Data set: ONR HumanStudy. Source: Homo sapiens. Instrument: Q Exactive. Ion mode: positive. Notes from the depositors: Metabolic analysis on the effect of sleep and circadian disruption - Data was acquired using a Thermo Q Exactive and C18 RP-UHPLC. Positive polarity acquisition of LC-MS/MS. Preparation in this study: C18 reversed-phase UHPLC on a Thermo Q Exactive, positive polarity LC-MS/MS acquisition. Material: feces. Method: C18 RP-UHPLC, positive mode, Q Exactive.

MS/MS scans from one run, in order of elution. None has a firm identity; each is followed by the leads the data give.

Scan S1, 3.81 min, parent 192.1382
S >50%: 119.049 [C8H7O+ (C4H11N lost)]	161.060	192.138 [C12H18NO+ (precursor)]
M 15-50%: 105.070 [C8H9+ (C4H9NO lost)]	107.960	133.065 [C9H9O+ (C3H9N lost)]
W <15%: 120.052	128.021	133.101 [C10H13+ (C2H5NO lost)]	135.045
ID: Ion formula C12H18NO+; adduct and structure open. This scan alone may not settle the call. Confidence 0.94.

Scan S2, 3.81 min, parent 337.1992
S >50%: 337.198 [C19H29O5+ (precursor)]
M 15-50%: 167.070 [C9H11O3+]	279.101
W <15%: 81.070 [C6H9+]	93.071 [C7H9+]	95.086 [C7H11+]	109.065 [C7H9O+]	123.082	263.143	321.154
ID: Ion formula probably C19H29O5+. Another ion of the same compound would help confirm this. Confidence 0.51.

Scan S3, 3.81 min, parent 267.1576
S >50%: 267.156 [C15H23O4+ (precursor)]
M 15-50%: 81.070 [C6H9+]	93.070 [C7H9+]	95.086 [C7H11+]	99.044 [C5H7O2+]	107.086 [C8H11+]	121.101 [C9H13+]	123.081	209.117 [C12H17O3+ (C3H6O lost)]	249.149 [C15H21O3+ (H2O lost)]
ID: Ion formula probably C15H23O4+. Confidence 0.85.

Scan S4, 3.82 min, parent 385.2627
S >50%: 95.085 [C7H11+]	109.101 [C8H13+]	125.096
M 15-50%: 67.055 [C5H7+]	71.086 [C5H11+]	81.070 [C6H9+]	93.070 [C7H9+]	97.101 [C7H13+]	229.108 [C11H17O5+]	293.211 [C18H29O3+ (C3H8O3 lost)]
ID: Ion formula probably C21H37O6+. Confidence 0.56.

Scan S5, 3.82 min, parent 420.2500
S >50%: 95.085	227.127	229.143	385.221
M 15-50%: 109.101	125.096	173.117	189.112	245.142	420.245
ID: By mass alone: 109.101 C8H13+. No confident formula. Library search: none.

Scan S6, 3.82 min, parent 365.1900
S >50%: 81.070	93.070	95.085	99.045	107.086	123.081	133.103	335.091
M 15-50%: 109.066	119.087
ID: By mass alone: 109.066 C7H9O+, 107.086 C8H11+, 99.045 C5H7O2+, 93.070 C7H9+, 81.070 C6H9+. No confident formula. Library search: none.

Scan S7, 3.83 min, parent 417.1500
S >50%: 167.070 [C9H11O3+]	181.050 [C9H9O4+]
M 15-50%: 173.060 [C11H9O2+]	191.073
W <15%: 93.070 [C7H9+]	95.086 [C7H11+]	99.044 [C5H7O2+]	107.086 [C8H11+]	109.101 [C8H13+]	125.096
ID: Ion formula probably C22H25O8+. This scan alone may not settle the call. Confidence 0.59.

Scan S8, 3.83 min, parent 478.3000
S >50%: 59.050 [C3H7O+]
W <15%: 55.055 [C4H7+]	71.049 [C4H7O+]	83.049 [C5H7O+]	93.071 [C7H9+]	99.044 [C5H7O2+]	101.060 [C5H9O2+]	107.086 [C8H11+]	125.096	227.128 [C12H19O4+]
ID: Ion C23H44NO9+, likely [M+NH4]+ of C23H40O9; structure open. Confidence 0.86.

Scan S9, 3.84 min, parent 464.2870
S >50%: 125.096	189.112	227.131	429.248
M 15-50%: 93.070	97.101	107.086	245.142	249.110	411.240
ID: Precursor loses H2O + NH3 to 429.248. By mass alone: 107.086 C8H11+, 97.101 C7H13+. Ranked ion formulas (unconfirmed): C22H42NO9+ (96% of fragment height). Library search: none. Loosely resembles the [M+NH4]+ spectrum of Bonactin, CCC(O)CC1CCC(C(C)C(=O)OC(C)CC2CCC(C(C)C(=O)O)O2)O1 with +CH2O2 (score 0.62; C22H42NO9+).

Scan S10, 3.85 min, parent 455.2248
S >50%: 455.225 [C21H36NaO9+ (precursor)]
M 15-50%: 211.094 [C9H16NaO4+]	267.120 [C12H20NaO5+]
W <15%: 97.101 [C7H13+]	125.096	171.102 [C9H15O3+]	189.112 [C9H17O4+]	212.098	245.138	268.123
ID: Ion formula probably C21H36NaO9+.

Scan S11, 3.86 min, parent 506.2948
S >50%: 227.128 [C12H19O4+]	245.138 [C12H21O5+]
M 15-50%: 97.102 [C7H13+]	121.101 [C9H13+]	125.096	163.114	189.112 [C9H17O4+]	265.143 [C15H21O4+]	301.169	471.259 [C24H39O9+ (H2O + NH3 lost)]
ID: Ion formula probably C24H44NO10+. Confidence 0.81.

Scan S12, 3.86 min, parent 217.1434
S >50%: 97.101 [C7H13+]	125.096
M 15-50%: 83.086 [C6H11+]	107.086 [C8H11+]	135.081 [C9H11O+ (C2H10O3 lost)]	153.091 [C9H13O2+ (C2H8O2 lost)]	217.143 [C11H21O4+ (precursor)]
W <15%: 55.055 [C4H7+]	171.138 [C10H19O2+ (CH2O2 lost)]	176.972
ID: Tentatively azelaic acid monoethyl ester, CCOC(=O)CCCCCCCC(=O)O (C11H20O4, [M+H]+). Confidence 0.54.
Ranked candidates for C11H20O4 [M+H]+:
  azelaic acid monoethyl ester, CCOC(=O)CCCCCCCC(=O)O (0.54)
  Undecanedioic acid, O=C(O)CCCCCCCCCC(=O)O (0.03)
  something else (0.43)

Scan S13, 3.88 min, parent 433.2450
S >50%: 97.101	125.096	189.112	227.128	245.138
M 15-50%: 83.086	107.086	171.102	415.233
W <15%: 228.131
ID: Likely magnesium adduct ion: MgC18H39N3O5S+. Confidence 0.54.

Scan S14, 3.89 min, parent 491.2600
S >50%: 59.050 [C3H7O+]	95.085 [C7H11+]	107.087 [C8H11+]	125.096	137.060 [C8H9O2+]	151.075 [C9H11O2+]	227.131	335.182
M 15-50%: 81.070 [C6H9+]	99.045 [C5H7O2+]
ID: Ion C25H40NaO8+, likely [M+Na]+ of C25H40O8; structure open. This scan alone may not settle the call. Confidence 0.72.

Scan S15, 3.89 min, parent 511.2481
S >50%: 267.120
M 15-50%: 59.050 [C3H7O+]	93.070 [C7H9+]	99.044 [C5H7O2+]	107.085 [C8H11+]	121.103 [C9H13+]	125.096	137.060 [C8H9O2+]	163.112 [C11H15O+]	323.146
ID: Ion formula probably C24H40NaO10+. Confidence 0.78.

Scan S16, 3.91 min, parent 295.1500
S >50%: 295.151 [C14H24NaO5+ (precursor)]
M 15-50%: 81.070 [C6H9+]	93.070 [C7H9+]	95.086 [C7H11+]	107.086 [C8H11+]	109.065 [C7H9O+]	121.103 [C9H13+]	125.096	155.107 [C9H15O2+]	209.118 [C12H17O3+ (C2H7NaO2 lost)]
ID: Ion formula probably C14H24NaO5+. This scan alone may not settle the call. Confidence 0.63.

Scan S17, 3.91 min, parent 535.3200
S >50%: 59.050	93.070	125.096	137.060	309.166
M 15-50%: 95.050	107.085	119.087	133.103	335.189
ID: By mass alone: 59.050 C3H7O+. No confident formula. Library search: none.

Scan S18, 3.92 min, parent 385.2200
S >50%: 95.085 [C7H11+]
M 15-50%: 67.055 [C5H7+]	83.086 [C6H11+]	97.101 [C7H13+]	99.044 [C5H7O2+]	107.085 [C8H11+]	109.101 [C8H13+]	125.096	189.112 [C9H17O4+]	385.222 [C20H33O7+ (precursor)]
ID: Ion formula probably C20H33O7+. Another ion of the same compound would help confirm this. Confidence 0.81.

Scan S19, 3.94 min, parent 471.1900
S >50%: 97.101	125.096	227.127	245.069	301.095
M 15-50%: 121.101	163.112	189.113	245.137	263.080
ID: By mass alone: 121.101 C9H13+, 97.101 C7H13+. No confident formula. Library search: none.

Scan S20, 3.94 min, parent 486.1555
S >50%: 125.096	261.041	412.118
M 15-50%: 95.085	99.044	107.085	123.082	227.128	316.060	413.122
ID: No confident formula. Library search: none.

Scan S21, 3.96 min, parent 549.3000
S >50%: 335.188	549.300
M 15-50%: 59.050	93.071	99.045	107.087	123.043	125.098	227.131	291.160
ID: By mass alone: 107.087 C8H11+, 93.071 C7H9+, 59.050 C3H7O+. No confident formula. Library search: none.

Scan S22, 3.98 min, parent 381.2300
S >50%: 381.231 [C21H33O6+ (precursor)]
M 15-50%: 81.070 [C6H9+]	93.071 [C7H9+]	95.050 [C6H7O+]	95.086 [C7H11+]	99.044 [C5H7O2+]	107.087 [C8H11+]	123.081	125.096	245.047
ID: Ion formula probably C21H33O6+. This scan alone may not settle the call. Confidence 0.74.

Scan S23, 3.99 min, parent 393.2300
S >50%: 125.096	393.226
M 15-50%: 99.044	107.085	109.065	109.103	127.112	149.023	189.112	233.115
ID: By mass alone: 109.103 C8H13+, 107.085 C8H11+. No confident formula. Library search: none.

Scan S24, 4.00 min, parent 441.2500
S >50%: 441.247 [C23H37O8+ (precursor)]
M 15-50%: 59.050 [C3H7O+]
W <15%: 81.070 [C6H9+]	95.086 [C7H11+]	97.101 [C7H13+]	99.044 [C5H7O2+]	107.085 [C8H11+]	123.082	125.096	133.101 [C10H13+]
ID: Ion formula probably C23H37O8+. May be an in-source fragment. Confidence 0.62.

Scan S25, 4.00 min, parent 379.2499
S >50%: 81.070 [C6H9+]	95.085 [C7H11+]	99.044 [C5H7O2+]	99.080 [C6H11O+]	107.087 [C8H11+]	109.101 [C8H13+]	123.081	125.096	209.117 [C12H17O3+]	379.251 [C22H35O5+ (precursor)]
ID: Ion C22H35O5+, likely [M+H]+ of C22H34O5; structure open. Confidence 0.82.

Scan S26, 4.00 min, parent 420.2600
S >50%: 95.085 [C7H11+]	125.096	189.112 [C9H17O4+]	227.127 [C12H19O4+]	385.222 [C20H33O7+ (H2O + NH3 lost)]
M 15-50%: 97.101 [C7H13+]	109.101 [C8H13+]	213.112 [C11H17O4+]	215.131	245.142
ID: Ion formula probably C20H38NO8+. This scan alone may not settle the call. Confidence 0.73.

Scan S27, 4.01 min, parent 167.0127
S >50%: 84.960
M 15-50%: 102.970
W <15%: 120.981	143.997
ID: Reads as inorganic or metal-containing ion. Confidence 0.80.

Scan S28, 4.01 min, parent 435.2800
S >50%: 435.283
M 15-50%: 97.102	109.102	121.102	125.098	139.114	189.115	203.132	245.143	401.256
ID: By mass alone: 121.102 C9H13+, 109.102 C8H13+, 97.102 C7H13+. No confident formula. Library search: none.

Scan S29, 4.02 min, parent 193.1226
S >50%: 81.034 [C5H5O+]	105.070 [C8H9+ (C4H8O2 lost)]	107.960	109.959	133.065 [C9H9O+ (C3H8O lost)]	135.044 [C8H7O2+ (C4H10 lost)]	161.060
M 15-50%: 81.070 [C6H9+]	95.049 [C6H7O+ (C6H10O lost)]	193.122 [C12H17O2+ (precursor)]
ID: Ion formula C12H17O2+; adduct and structure open. Confidence 1.00.

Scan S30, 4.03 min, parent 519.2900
S >50%: 71.049 [C4H7O+]	81.070 [C6H9+]	99.044 [C5H7O2+]	107.085 [C8H11+]	125.096	227.127
M 15-50%: 59.050 [C3H7O+]	95.086 [C7H11+]	102.092	149.098
ID: Ion formula probably C27H44NaO8+. This scan alone may not settle the call. Confidence 0.64.

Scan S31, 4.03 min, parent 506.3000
S >50%: 227.128 [C12H19O4+]
M 15-50%: 125.096	163.111 [C11H15O+]	181.122 [C11H17O2+]	189.112 [C9H17O4+]	191.107 [C12H15O2+]	245.137 [C12H21O5+]	283.153 [C15H23O5+]	453.248 [C24H37O8+ (2 H2O + NH3 lost)]	471.259 [C24H39O9+ (H2O + NH3 lost)]
ID: Ion C24H44NO10+, likely [M+NH4]+ of C24H40O10; structure open. Confidence 0.87.

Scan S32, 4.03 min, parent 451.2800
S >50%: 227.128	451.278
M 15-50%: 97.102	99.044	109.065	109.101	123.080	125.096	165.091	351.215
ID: By mass alone: 109.101 C8H13+, 97.102 C7H13+. Ranked ion formulas (unconfirmed): C24H39N2O6+ (96% of fragment height). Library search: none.

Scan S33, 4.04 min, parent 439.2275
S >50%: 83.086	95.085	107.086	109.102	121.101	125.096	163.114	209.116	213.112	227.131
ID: By mass alone: 121.101 C9H13+, 109.102 C8H13+, 107.086 C8H11+, 83.086 C6H11+. No confident formula. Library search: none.

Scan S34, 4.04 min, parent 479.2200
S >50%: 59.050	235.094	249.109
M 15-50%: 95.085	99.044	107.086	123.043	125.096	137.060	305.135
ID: By mass alone: 107.086 C8H11+, 59.050 C3H7O+. No confident formula. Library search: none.
